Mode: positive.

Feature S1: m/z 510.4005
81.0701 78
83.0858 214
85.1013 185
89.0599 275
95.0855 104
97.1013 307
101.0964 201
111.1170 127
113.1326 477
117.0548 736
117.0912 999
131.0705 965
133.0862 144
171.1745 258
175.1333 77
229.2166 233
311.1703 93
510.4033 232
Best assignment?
Ion C26H56NO8+, likely [M+NH4]+ of C26H52O8; structure open. (p = 0.78). RT = 676 s.
Peaks:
510.4033 C26H56NO8+ precursor
311.1703 C13H27O8+ (loss of C13H29N)
229.2166 C14H29O2+
175.1333 C9H19O3+
171.1745 C11H23O+
133.0862 C6H13O3+
131.0705 C6H11O3+
117.0912 C6H13O2+
117.0548 C5H9O3+
113.1326 C8H17+
111.1170 C8H15+
101.0964 C6H13O+
97.1013 C7H13+
95.0855 C7H11+
89.0599 C4H9O2+
85.1013 C6H13+
83.0858 C6H11+
81.0701 C6H9+

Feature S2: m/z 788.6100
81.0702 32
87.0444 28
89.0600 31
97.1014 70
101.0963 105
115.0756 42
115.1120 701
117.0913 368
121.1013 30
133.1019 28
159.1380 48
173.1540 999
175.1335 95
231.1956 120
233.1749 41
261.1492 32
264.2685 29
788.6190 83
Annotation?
Ion C40H86NO13+, likely [M+NH4]+ of C40H82O13; structure open. (p = 0.87). RT = 676 s.
Ranked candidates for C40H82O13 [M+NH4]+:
49% CCCCOCC(C)OCC(C)OCC(C)OCC(C)OCC(C)OCC(C)OCC(C)OCC(C)OCC(C)OCC(C)OCC(C)OCC(C)O
15% CCCCOC(C)COC(C)COC(C)COC(C)COC(C)COC(C)COC(C)COC(C)COC(C)COC(C)COC(C)COC(C)CO
36% not listed
Peaks:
788.6190 C40H86NO13+ precursor
233.1749 C12H25O4+
231.1956 C13H27O3+
175.1335 C9H19O3+
173.1540 C10H21O2+
159.1380 C9H19O2+
117.0913 C6H13O2+
115.1120 C7H15O+
115.0756 C6H11O2+
101.0963 C6H13O+
97.1014 C7H13+

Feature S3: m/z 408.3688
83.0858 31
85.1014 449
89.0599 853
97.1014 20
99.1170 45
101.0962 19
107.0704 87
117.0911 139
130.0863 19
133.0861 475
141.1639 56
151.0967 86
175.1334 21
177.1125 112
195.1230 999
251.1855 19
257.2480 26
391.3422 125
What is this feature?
Tentatively 2-[2-[2-(2-tetradecoxyethoxy)ethoxy]ethoxy]ethanol, CCCCCCCCCCCCCCOCCOCCOCCOCCO or a related isomer (C22H46O5, [M+NH4]+). (p = 0.51). RT = 678 s.
Ranked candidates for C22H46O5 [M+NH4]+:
25% CCCCCCCCCCOCC(C)OCC(C)OCC(C)OCC(C)O
14% 2-[2-[2-(2-tetradecoxyethoxy)ethoxy]ethoxy]ethanol, CCCCCCCCCCCCCCOCCOCCOCCOCCO
10% 1-[2-[2-[2-(2-butoxyethoxy)ethoxy]ethoxy]ethoxy]decane, CCCCCCCCCCOCCOCCOCCOCCOCCCC
51% not listed
Peaks:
391.3422 C22H47O5+ (loss of NH3)
195.1230 C8H19O5+
151.0967 C6H15O4+
141.1639 C10H21+
117.0911 C6H13O2+
107.0704 C4H11O3+
99.1170 C7H15+
85.1014 C6H13+

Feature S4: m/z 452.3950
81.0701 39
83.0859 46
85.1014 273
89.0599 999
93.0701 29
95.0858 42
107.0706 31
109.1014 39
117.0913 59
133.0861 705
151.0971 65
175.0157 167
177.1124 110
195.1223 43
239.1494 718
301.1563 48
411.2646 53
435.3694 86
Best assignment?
Tentatively CCCCCCCCCCCCCCOCCOCCOCCOCCOCCO or a related isomer (C24H50O6, [M+NH4]+). Likely class: Organooxygen compounds. (p = 0.52). RT = 678 s.
Ranked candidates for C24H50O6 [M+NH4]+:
42% CCCCCCCCCCCCCCOCCOCCOCCOCCOCCO
58% not listed
Peaks:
435.3694 C24H51O6+ (loss of NH3)
239.1494 C10H23O6+
195.1223 C8H19O5+
151.0971 C6H15O4+
117.0913 C6H13O2+
95.0858 C7H11+
85.1014 C6H13+
83.0859 C6H11+

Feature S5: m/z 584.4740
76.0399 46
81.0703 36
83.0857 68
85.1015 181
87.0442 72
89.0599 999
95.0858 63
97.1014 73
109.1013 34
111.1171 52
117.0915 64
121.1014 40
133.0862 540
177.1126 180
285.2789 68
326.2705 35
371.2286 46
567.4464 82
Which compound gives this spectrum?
Tentatively CCCCCCCCCCCCCCOCCOCCOCCOCCOCCOCCOCCOCCO or a related isomer (C30H62O9, [M+NH4]+). Likely class: Organooxygen compounds. (p = 0.53). RT = 680 s.
Ranked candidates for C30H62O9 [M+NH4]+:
44% CCCCCCCCCCCCCCOCCOCCOCCOCCOCCOCCOCCOCCO
56% not listed
Peaks:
567.4464 C30H63O9+ (loss of NH3)
371.2286 C16H35O9+
285.2789 C18H37O2+
177.1126 C8H17O4+
133.0862 C6H13O3+
117.0915 C6H13O2+
111.1171 C8H15+
97.1014 C7H13+
95.0858 C7H11+
89.0599 C4H9O2+
87.0442 C4H7O2+
85.1015 C6H13+
83.0857 C6H11+

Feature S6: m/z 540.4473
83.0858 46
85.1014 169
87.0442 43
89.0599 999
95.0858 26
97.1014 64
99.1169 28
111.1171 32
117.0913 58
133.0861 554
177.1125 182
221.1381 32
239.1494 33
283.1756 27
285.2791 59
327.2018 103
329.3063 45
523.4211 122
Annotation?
Tentatively CCCCCCCCCCCCCCOCCOCCOCCOCCOCCOCCOCCO or a related isomer (C28H58O8, [M+NH4]+). (p = 0.52). RT = 680 s.
Ranked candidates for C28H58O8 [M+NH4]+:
50% CCCCCCCCCCCCCCOCCOCCOCCOCCOCCOCCOCCO
50% not listed
Peaks:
523.4211 C28H59O8+ (loss of NH3)
327.2018 C14H31O8+
285.2791 C18H37O2+
117.0913 C6H13O2+
97.1014 C7H13+
87.0442 C4H7O2+
85.1014 C6H13+
83.0858 C6H11+

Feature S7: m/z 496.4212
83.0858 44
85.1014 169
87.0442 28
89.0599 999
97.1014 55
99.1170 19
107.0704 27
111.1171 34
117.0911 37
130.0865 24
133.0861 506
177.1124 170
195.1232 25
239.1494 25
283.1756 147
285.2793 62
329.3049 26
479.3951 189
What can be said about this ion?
Tentatively 3,6,9,12,15,18-Hexaoxadotriacontan-1-ol, CCCCCCCCCCCCCCOCCOCCOCCOCCOCCOCCO or a related isomer (C26H54O7, [M+NH4]+). Likely class: Organooxygen compounds. (p = 0.52). RT = 681 s.
Ranked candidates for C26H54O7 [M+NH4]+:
46% 3,6,9,12,15,18-Hexaoxadotriacontan-1-ol, CCCCCCCCCCCCCCOCCOCCOCCOCCOCCOCCO
54% not listed
Peaks:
479.3951 C26H55O7+ (loss of NH3)
283.1756 C12H27O7+
97.1014 C7H13+
85.1014 C6H13+
83.0858 C6H11+

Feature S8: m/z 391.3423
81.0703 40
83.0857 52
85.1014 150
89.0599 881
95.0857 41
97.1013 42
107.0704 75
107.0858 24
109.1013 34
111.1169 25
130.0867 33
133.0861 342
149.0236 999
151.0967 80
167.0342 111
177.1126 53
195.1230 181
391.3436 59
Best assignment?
Composition C22H47O5+; not identified further. Likely class: Organooxygen compounds. (p = 1.00). RT = 682 s.
Peaks:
391.3436 C22H47O5+ precursor
195.1230 C8H19O5+ (loss of C14H28)
151.0967 C6H15O4+
107.0704 C4H11O3+
97.1013 C7H13+
95.0857 C7H11+
85.1014 C6H13+
83.0857 C6H11+
81.0703 C6H9+

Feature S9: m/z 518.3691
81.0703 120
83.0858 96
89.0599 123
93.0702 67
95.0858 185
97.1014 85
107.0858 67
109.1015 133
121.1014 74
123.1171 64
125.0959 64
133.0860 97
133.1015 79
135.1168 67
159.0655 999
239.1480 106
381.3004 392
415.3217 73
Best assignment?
Best ion formula, uncertain: C27H52NO8+. (p = 0.57). RT = 683 s.
Ranked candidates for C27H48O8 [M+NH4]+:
15% 2,3-diacetyloxypropyl 12-acetyloxyoctadecanoate, CCCCCCC(CCCCCCCCCCC(=O)OCC(COC(C)=O)OC(C)=O)OC(C)=O
9% 1,3-diacetyloxypropan-2-yl 10-acetyloxyoctadecanoate, CCCCCCCCC(CCCCCCCCC(=O)OC(COC(C)=O)COC(C)=O)OC(C)=O
9% 2,3-diacetyloxypropyl 9-acetyloxyoctadecanoate, CCCCCCCCCC(CCCCCCCC(=O)OCC(COC(C)=O)OC(C)=O)OC(C)=O
6% 1,3-diacetyloxypropan-2-yl 12-acetyloxyoctadecanoate, CCCCCCC(CCCCCCCCCCC(=O)OC(COC(C)=O)COC(C)=O)OC(C)=O
5% 1,3-diacetyloxypropan-2-yl 9-acetyloxyoctadecanoate, CCCCCCCCCC(CCCCCCCC(=O)OC(COC(C)=O)COC(C)=O)OC(C)=O
56% not listed
Peaks:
381.3004 C23H41O4+ (loss of C4H11NO4)
159.0655 C7H11O4+
135.1168 C10H15+
133.1015 C10H13+
125.0959 C8H13O+
123.1171 C9H15+
121.1014 C9H13+
109.1015 C8H13+
107.0858 C8H11+
97.1014 C7H13+
95.0858 C7H11+
93.0702 C7H9+
83.0858 C6H11+
81.0703 C6H9+

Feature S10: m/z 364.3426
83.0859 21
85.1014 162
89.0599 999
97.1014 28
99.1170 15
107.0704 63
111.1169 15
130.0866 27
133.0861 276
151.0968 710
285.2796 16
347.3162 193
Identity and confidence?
Tentatively 2-[2-(2-tetradecoxyethoxy)ethoxy]ethanol, CCCCCCCCCCCCCCOCCOCCOCCO or a related isomer (C20H42O4, [M+NH4]+). Likely class: Organooxygen compounds. (p = 0.53). RT = 683 s.
Ranked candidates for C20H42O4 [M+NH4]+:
45% 2-[2-(2-tetradecoxyethoxy)ethoxy]ethanol, CCCCCCCCCCCCCCOCCOCCOCCO
55% not listed
Peaks:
347.3162 C20H43O4+ (loss of NH3)
151.0968 C6H15O4+
107.0704 C4H11O3+
85.1014 C6H13+

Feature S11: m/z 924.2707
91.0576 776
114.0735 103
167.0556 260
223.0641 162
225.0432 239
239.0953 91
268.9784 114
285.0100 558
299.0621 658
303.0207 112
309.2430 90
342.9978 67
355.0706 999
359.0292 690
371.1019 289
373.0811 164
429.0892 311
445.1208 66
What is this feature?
Likely siloxane background ion. (p = 0.95). RT = 683 s

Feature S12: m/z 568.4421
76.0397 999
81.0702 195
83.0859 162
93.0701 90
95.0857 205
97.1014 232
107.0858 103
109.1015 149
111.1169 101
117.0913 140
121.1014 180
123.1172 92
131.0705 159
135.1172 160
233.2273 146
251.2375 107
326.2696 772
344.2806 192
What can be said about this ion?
Composition C29H62NO9+; not identified further. Likely class: Carboxylic acids and derivatives. This scan alone may not settle the call. (p = 0.95). RT = 686 s.
Peaks:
251.2375 C17H31O+
233.2273 C17H29+
135.1172 C10H15+
131.0705 C6H11O3+
123.1172 C9H15+
121.1014 C9H13+
117.0913 C6H13O2+
111.1169 C8H15+
109.1015 C8H13+
107.0858 C8H11+
97.1014 C7H13+
95.0857 C7H11+
93.0701 C7H9+
83.0859 C6H11+
81.0702 C6H9+

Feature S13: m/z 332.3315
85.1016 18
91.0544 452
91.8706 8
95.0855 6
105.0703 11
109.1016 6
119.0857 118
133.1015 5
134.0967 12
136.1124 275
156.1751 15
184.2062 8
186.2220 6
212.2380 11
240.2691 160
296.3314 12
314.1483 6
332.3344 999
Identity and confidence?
Formula candidates: C23H42N+ (93% of fragment height). If C23H42N+: peaks explained: 240.2691 C16H34N+, 136.1124 C9H14N+, 119.0857 C9H11+, 91.0544 C7H7+, 85.1016 C6H13+. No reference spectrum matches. RT = 686 s

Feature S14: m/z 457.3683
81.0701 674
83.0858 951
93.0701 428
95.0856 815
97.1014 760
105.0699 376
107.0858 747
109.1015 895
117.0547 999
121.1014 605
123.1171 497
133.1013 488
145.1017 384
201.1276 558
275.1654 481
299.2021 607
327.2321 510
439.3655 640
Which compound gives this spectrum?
Formula candidates: C30H49O3+ (90% of fragment height). If C30H49O3+: main product ions: 327.2321 C22H31O2+, 299.2021 C20H27O2+, 275.1654 C17H23O3+, 201.1276 C14H17O+, 145.1017 C11H13+, 133.1013 C10H13+, 123.1171 C9H15+, 121.1014 C9H13+, 117.0547 C5H9O3+, 109.1015 C8H13+, 107.0858 C8H11+, 105.0699 C8H9+, 97.1014 C7H13+, 95.0856 C7H11+, 93.0701 C7H9+, 83.0858 C6H11+, 81.0701 C6H9+. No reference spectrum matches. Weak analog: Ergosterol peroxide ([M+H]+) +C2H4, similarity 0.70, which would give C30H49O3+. RT = 687 s

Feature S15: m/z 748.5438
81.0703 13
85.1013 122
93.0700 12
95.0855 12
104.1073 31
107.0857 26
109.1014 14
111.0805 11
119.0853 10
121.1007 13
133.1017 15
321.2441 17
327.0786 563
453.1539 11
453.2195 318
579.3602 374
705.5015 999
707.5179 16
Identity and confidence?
By mass alone: 85.1013 C6H13+. Formula candidates: C47H75NO4P+ (93% of fragment height). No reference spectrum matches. RT = 691 s

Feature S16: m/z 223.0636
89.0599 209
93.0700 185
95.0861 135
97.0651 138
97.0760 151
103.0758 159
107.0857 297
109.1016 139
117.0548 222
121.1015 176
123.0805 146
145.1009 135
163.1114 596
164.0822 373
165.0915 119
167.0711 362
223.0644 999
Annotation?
By mass alone: 117.0548 C5H9O3+, 107.0857 C8H11+, 103.0758 C5H11O2+, 97.0760 C5H9N2+, 97.0651 C6H9O+, 95.0861 C7H11+, 93.0700 C7H9+, 89.0599 C4H9O2+. Commonly read as 89.0599 (polyethylene glycol unit), though other structures fit. Formula: undetermined. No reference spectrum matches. RT = 692 s

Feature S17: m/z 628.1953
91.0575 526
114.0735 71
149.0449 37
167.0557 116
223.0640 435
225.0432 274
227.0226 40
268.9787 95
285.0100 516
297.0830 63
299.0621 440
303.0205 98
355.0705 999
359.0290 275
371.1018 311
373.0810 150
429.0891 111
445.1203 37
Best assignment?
Likely siloxane background ion. (p = 0.95). RT = 693 s

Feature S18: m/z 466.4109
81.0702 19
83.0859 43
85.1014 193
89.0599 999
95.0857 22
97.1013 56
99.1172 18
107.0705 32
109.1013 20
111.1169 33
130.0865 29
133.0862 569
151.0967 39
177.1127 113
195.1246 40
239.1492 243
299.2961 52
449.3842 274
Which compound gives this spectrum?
Tentatively CCCCCCCCCCCCCCCOCCOCCOCCOCCOCCO or a related isomer (C25H52O6, [M+NH4]+). Likely class: Organooxygen compounds. (p = 0.53). RT = 697 s.
Ranked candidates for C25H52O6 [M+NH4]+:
53% CCCCCCCCCCCCCCCOCCOCCOCCOCCOCCO
47% not listed
Peaks:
449.3842 C25H53O6+ (loss of NH3)
239.1492 C10H23O6+
97.1013 C7H13+
85.1014 C6H13+
83.0859 C6H11+

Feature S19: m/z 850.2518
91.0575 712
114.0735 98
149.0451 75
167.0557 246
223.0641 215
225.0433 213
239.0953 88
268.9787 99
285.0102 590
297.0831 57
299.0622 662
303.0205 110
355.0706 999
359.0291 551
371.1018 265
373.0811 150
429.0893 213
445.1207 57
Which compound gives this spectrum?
Likely siloxane background ion. (p = 0.95). RT = 698 s

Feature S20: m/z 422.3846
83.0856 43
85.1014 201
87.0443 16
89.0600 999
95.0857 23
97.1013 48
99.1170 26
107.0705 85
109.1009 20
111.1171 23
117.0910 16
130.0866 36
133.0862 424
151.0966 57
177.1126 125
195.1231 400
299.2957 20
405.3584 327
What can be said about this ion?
Tentatively 2-[2-[2-(2-pentadecoxyethoxy)ethoxy]ethoxy]ethanol, CCCCCCCCCCCCCCCOCCOCCOCCOCCO or a related isomer (C23H48O5, [M+NH4]+). Likely class: Organooxygen compounds. (p = 0.52). RT = 698 s.
Ranked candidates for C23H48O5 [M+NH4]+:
52% 2-[2-[2-(2-pentadecoxyethoxy)ethoxy]ethoxy]ethanol, CCCCCCCCCCCCCCCOCCOCCOCCOCCO
48% not listed
Peaks:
405.3584 C23H49O5+ (loss of NH3)
195.1231 C8H19O5+
151.0966 C6H15O4+
107.0705 C4H11O3+
97.1013 C7H13+
85.1014 C6H13+
83.0856 C6H11+

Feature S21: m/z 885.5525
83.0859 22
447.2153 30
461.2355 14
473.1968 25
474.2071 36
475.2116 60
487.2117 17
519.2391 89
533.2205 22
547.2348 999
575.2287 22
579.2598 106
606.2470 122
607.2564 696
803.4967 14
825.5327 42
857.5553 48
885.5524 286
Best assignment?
Ion C55H73N4O6+, likely [M+H]+ of C55H72N4O6; structure open. Likely class: Tetrapyrroles and derivatives. (p = 0.84). RT = 699 s.
Ranked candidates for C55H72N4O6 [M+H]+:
56% Pheophytin-b, C=Cc1c(C)c2cc3nc(c4c5[nH]c(cc6nc(cc1[nH]2)C(C=O)=C6CC)c(C)c5C(=O)C4C(=O)OC)C(CCC(=O)OCC=C(C)CCCC(C)CCCC(C)CCCC(C)C)C3C
44% not listed
Peaks:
885.5524 C55H73N4O6+ precursor
825.5327 C53H69N4O4+ (loss of C2H4O2)
607.2564 C35H35N4O6+
606.2470 C35H34N4O6+•
579.2598 C34H35N4O5+
547.2348 C33H31N4O4+
519.2391 C32H31N4O3+
475.2116 C29H31O6+

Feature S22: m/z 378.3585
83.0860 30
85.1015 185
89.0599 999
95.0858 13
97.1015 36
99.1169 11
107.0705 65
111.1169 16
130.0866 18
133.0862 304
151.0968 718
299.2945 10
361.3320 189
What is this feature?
Tentatively 2-[2-(2-pentadecoxyethoxy)ethoxy]ethanol, CCCCCCCCCCCCCCCOCCOCCOCCO or a related isomer (C21H44O4, [M+NH4]+). (p = 0.66). RT = 699 s.
Ranked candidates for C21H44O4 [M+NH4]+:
66% 2-[2-(2-pentadecoxyethoxy)ethoxy]ethanol, CCCCCCCCCCCCCCCOCCOCCOCCO
34% not listed
Peaks:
361.3320 C21H45O4+ (loss of NH3)
151.0968 C6H15O4+
107.0705 C4H11O3+
85.1015 C6H13+

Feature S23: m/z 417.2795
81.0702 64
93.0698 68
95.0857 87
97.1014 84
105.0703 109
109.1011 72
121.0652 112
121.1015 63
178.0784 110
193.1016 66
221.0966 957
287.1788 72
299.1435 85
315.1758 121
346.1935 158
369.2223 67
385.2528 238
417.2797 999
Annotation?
Neutral losses: CH4O to 385.2528. Formula candidates: C29H37O2+ (88% of fragment height). If C29H37O2+: main product ions: 385.2528 C28H33O+, 369.2223 C27H29O+, 315.1758 C23H23O+, 221.0966 C16H13O+, 193.1016 C15H13+, 121.1015 C9H13+, 121.0652 C8H9O+, 109.1011 C8H13+, 105.0703 C8H9+, 97.1014 C7H13+, 95.0857 C7H11+, 93.0698 C7H9+, 81.0702 C6H9+. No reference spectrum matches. RT = 703 s

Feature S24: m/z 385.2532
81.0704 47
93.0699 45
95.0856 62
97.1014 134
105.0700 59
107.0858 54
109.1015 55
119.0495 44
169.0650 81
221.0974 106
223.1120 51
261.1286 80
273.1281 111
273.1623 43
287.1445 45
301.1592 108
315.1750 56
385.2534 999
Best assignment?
Formula candidates: C28H33O+ (81% of fragment height). If C28H33O+: assigned ions: 315.1750 C23H23O+, 301.1592 C22H21O+, 287.1445 C21H19O+, 273.1281 C20H17O+, 261.1286 C19H17O+, 223.1120 C16H15O+, 221.0974 C16H13O+, 169.0650 C12H9O+, 119.0495 C8H7O+, 109.1015 C8H13+, 107.0858 C8H11+, 105.0700 C8H9+, 97.1014 C7H13+, 95.0856 C7H11+, 93.0699 C7H9+, 81.0704 C6H9+. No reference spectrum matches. RT = 703 s

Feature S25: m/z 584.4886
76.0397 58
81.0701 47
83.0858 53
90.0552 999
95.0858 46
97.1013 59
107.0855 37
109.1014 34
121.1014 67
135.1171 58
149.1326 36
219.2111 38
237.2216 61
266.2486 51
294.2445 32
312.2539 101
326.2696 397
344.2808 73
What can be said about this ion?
Best ion formula, uncertain: C34H66NO6+. (p = 0.87). RT = 706 s.
Peaks:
344.2808 C19H38NO4+
326.2696 C19H36NO3+
312.2539 C18H34NO3+
266.2486 C17H32NO+
237.2216 C16H29O+
135.1171 C10H15+
121.1014 C9H13+
97.1013 C7H13+
95.0858 C7H11+
90.0552 C3H8NO2+
83.0858 C6H11+
81.0701 C6H9+
76.0397 C2H6NO2+

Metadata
Source given for the study: environmental samples
MS platform: Q Exactive
Material: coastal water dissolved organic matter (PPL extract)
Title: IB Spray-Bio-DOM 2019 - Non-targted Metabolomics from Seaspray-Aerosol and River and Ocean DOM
